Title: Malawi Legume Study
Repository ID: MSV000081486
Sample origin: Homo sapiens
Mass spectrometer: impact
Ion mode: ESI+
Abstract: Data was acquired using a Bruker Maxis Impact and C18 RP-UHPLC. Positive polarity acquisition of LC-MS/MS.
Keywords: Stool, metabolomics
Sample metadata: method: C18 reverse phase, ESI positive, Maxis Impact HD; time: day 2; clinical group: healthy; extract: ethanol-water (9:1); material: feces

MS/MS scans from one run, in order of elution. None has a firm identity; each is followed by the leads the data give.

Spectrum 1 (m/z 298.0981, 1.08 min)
84.0811; 6 "C5H10N+"
97.0637; 8
119.0350; 5 "C5H3N4+"
126.0370; 4 "C6H8NS+"
136.0621; 100 "C5H6N5+"
137.0679; 7
137.0918; 6
164.0957; 6
227.0202; 4
239.2347; 7
250.9409; 7
251.0786; 5
255.9526; 7
257.1252; 6
257.2416; 5
261.2355; 9
268.9565; 5
275.9058; 4
278.9089; 7
285.0349; 4
292.9793; 7
298.0981; 20 "precursor"
Call: Best ion formula, uncertain: C11H16N5O3S+. Estimated probability 0.66.
Structure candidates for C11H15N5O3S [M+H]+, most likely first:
- 5'-methylthioadenosine, CSCC1OC(n2cnc3c(N)ncnc32)C(O)C1O, p=7%
- CSC1C(O)C(CO)OC1n1cnc2c(N)ncnc21, p=3%
- something else, p=90%

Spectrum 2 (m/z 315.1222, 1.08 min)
75.0439; 7 "C3H7O2+"
99.0423; 6
105.0324; 20
136.0807; 7
149.0600; 100 "C9H9O2+"
150.0629; 7
152.0549; 5
157.1003; 7 "C12H13+"
214.9789; 5
220.0278; 6
238.9194; 5
242.9744; 9
245.0638; 5
247.9508; 7
253.9300; 15
254.1111; 8
254.9736; 5
263.0714; 9 "C17H11O3+ (loss of CH8O2)"
283.1581; 5
286.0921; 6
289.0287; 5
310.9540; 5
Call: [M+H]+ of C18H18O5; probably Diethylene glycol dibenzoate, O=C(OCCOCCOC(=O)c1ccccc1)c1ccccc1 or a near isomer. Estimated probability 0.71.
Structure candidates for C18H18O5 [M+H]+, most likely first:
- Diethylene glycol dibenzoate, O=C(OCCOCCOC(=O)c1ccccc1)c1ccccc1, p=44%
- something else, p=56%

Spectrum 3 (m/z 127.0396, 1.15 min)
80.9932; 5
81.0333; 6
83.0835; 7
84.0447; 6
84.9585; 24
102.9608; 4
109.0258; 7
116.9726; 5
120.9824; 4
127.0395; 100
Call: Composition C6H7O3+; not identified further. A better scan would help confirm this.

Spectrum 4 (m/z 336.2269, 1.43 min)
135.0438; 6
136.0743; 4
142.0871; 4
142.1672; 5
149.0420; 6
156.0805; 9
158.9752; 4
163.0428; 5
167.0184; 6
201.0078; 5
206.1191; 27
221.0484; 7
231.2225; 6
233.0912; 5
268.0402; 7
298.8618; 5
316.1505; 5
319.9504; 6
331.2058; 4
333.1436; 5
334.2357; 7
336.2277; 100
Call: Composition C18H30N3O3+; not identified further. A better scan would help confirm this.

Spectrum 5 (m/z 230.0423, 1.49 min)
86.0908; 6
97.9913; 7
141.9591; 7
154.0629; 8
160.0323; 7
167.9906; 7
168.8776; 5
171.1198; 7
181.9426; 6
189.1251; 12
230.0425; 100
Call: Best ion formula, uncertain: C10H9NNaO4+. This ion alone may not settle the call.

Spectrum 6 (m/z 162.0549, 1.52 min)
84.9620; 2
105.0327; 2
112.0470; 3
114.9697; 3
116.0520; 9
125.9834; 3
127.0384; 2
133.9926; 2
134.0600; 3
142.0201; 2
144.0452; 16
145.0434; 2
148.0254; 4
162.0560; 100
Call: Composition C9H8NO2+; not identified further. Possibly formed in the source.

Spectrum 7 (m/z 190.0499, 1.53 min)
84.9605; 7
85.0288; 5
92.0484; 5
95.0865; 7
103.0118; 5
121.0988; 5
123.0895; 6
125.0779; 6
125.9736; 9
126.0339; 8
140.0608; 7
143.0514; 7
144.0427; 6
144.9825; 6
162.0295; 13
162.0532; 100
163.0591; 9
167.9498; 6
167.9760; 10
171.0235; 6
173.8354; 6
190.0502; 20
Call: Best ion formula, uncertain: C10H8NO3+.

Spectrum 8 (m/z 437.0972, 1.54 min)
162.0538; 5
190.0873; 4 "C11H12NO2+"
205.0985; 6
206.0384; 4
206.9297; 4
212.9151; 3
224.0499; 5
229.9986; 4
230.0420; 100 "C10H9NNaO4+"
231.0470; 19
246.0025; 3
252.0269; 4
265.0223; 4
278.8908; 3
282.0278; 22
323.9710; 4
337.0952; 4
337.9792; 3
338.0492; 4
365.0753; 4
408.0571; 5
411.0758; 10
Call: Best ion formula, uncertain: C20H18N2NaO8+. A better scan would help confirm this. Estimated probability 0.88.

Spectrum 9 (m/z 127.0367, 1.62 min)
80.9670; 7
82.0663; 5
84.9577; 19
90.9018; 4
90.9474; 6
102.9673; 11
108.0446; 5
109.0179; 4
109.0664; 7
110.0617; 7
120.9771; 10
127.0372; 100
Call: Likely inorganic or metal-containing ion. A better scan would help confirm this. Estimated probability 0.63.

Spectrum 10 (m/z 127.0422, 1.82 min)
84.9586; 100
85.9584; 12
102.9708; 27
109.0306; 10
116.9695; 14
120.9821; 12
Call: Likely inorganic or metal-containing ion. Estimated probability 0.80.

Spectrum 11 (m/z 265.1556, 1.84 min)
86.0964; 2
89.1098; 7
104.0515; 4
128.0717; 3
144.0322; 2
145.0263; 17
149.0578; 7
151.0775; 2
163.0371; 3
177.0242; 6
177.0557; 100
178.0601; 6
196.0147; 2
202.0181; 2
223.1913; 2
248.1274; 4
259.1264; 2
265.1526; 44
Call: Composition C14H21N2O3+; not identified further. A better scan would help confirm this.

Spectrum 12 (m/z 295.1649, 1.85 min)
119.0469; 7
130.0897; 4
132.0996; 5
136.0755; 100 "C8H10NO+"
137.0760; 17
147.1175; 5 "C11H15+"
148.0737; 4
163.0629; 4
167.0256; 4
180.9308; 4
195.0195; 4
201.0102; 5
206.9490; 4
222.0061; 4
225.0730; 3
234.1131; 4 "C13H16NO3+ (loss of C2H7NO)"
250.9352; 5
251.1893; 5
254.9795; 4
259.0392; 4
278.1383; 6 "C15H20NO4+ (loss of NH3)"
293.2143; 8
Call: [M+H]+ of C15H22N2O4; probably H-Tyr-Leu-OH, CC(C)CC(NC(=O)C(N)Cc1ccc(O)cc1)C(=O)O or a near isomer. Class: Carboxylic acids and derivatives. Estimated probability 0.74.
Structure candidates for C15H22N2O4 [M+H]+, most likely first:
- H-Tyr-Leu-OH, CC(C)CC(NC(=O)C(N)Cc1ccc(O)cc1)C(=O)O, p=23%
- CCCCC(NC(=O)C(N)Cc1ccc(O)cc1)C(=O)O, p=15%
- H-Tyr-Ile-OH, CCC(C)C(NC(=O)C(N)Cc1ccc(O)cc1)C(=O)O, p=5%
- H-Leu-Tyr-OH, CC(C)CC(N)C(=O)NC(Cc1ccc(O)cc1)C(=O)O, p=4%
- something else, p=53%

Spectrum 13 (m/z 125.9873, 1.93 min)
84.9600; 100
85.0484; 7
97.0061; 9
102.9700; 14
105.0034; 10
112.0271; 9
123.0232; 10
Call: Probably not a sample metabolite as such: iron adduct ion, FeC3H6N2+. A better scan would help confirm this. Estimated probability 0.94.

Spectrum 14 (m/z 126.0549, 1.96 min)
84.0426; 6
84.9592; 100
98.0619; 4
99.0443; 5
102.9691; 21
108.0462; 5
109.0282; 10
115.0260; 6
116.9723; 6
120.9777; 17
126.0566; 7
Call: Composition C6H8NO2+; not identified further. A better scan would help confirm this. Some main peaks are unassigned, so the spectrum may be mixed.

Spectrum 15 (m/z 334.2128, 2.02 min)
110.0764; 2
114.0910; 2 "C6H12NO+"
117.1024; 3 "C5H13N2O+"
119.0498; 6 "C8H7O+"
147.0195; 2
147.0431; 31 "C7H5N3O+•"
148.0493; 8
149.0574; 8 "C7H7N3O+•"
155.1186; 4 "C8H15N2O+"
171.1511; 3
173.1310; 5
174.1311; 3
187.1373; 2
188.1748; 4 "C9H22N3O+"
189.1718; 2
204.1019; 30 "C12H14NO2+"
205.1028; 6
217.9945; 2
264.9626; 2
272.9197; 2
286.0389; 3
334.2115; 100 "precursor"
Call: C18H28N3O3+; most likely C18H27N3O3 as [M+H]+. No structure assigned. A better scan would help confirm this. Estimated probability 0.84.
Structure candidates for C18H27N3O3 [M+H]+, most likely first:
- CC(=O)NCCCNCCCCNC(=O)C=Cc1ccc(O)cc1 (in silico), p=10%
- something else, p=90%

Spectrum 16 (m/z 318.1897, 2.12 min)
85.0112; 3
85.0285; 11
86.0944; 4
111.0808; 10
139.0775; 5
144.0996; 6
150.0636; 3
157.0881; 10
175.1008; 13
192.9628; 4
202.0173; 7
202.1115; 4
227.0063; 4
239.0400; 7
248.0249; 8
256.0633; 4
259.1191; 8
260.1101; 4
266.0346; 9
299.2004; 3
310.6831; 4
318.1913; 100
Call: Composition C15H28NO6+; not identified further. A better scan would help confirm this.

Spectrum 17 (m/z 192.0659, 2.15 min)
128.0508; 6
132.0448; 3
146.0599; 100 "C9H8NO+ (loss of CH2O2)"
147.0628; 10
174.0555; 41 "C10H8NO2+ (loss of H2O)"
175.0572; 4
192.0661; 19 "precursor"
Call: [M+H]+ of C10H9NO3, probably (2-oxo-2,3-dihydro-1H-indol-3-yl)acetic acid, O=C(O)CC1C(O)=Nc2ccccc21. Class: Indoles and derivatives. Estimated probability 0.78.
Structure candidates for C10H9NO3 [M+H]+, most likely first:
- (2-oxo-2,3-dihydro-1H-indol-3-yl)acetic acid, O=C(O)CC1C(O)=Nc2ccccc21, p=78%
- 4-hydroxy-1,2-dihydroquinoline-2-carboxylic acid, O=C(O)C1C=C(O)c2ccccc2N1, p=3%
- something else, p=19%

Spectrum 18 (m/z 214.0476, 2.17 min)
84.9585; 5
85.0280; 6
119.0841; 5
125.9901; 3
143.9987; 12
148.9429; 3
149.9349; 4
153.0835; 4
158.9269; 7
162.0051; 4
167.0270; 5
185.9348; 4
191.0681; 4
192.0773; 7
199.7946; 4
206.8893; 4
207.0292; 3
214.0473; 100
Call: Best ion formula, uncertain: C10H9NNaO3+. This ion alone may not settle the call.

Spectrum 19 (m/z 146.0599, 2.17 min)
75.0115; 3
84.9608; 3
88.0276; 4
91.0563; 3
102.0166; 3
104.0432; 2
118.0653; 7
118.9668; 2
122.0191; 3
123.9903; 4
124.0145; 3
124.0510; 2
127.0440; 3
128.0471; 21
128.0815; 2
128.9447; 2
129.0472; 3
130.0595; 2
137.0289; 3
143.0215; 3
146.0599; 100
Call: Composition C9H8NO+; not identified further. Possibly formed in the source.

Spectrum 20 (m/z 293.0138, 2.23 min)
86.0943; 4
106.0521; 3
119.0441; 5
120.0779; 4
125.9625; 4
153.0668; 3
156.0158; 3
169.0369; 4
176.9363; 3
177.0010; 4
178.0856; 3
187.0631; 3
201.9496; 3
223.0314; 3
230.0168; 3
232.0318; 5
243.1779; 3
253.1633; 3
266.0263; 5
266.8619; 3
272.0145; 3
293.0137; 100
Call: Best ion formula, uncertain: C9H10N4NaO2S2+. A better scan would help confirm this.

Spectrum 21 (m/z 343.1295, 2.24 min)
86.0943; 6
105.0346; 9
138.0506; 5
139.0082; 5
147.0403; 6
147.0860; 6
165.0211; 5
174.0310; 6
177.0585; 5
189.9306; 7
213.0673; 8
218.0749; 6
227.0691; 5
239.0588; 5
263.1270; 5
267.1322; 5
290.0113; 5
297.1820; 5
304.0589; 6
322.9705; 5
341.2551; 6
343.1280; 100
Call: Best ion formula, uncertain: C18H19N2O5+. A better scan would help confirm this.

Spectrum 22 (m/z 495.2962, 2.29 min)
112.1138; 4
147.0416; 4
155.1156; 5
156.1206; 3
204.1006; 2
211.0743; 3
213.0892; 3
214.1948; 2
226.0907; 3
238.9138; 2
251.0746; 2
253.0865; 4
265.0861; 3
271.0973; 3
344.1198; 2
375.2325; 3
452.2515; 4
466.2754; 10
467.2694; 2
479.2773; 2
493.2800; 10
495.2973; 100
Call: Composition C28H39N4O4+; not identified further. A better scan would help confirm this.
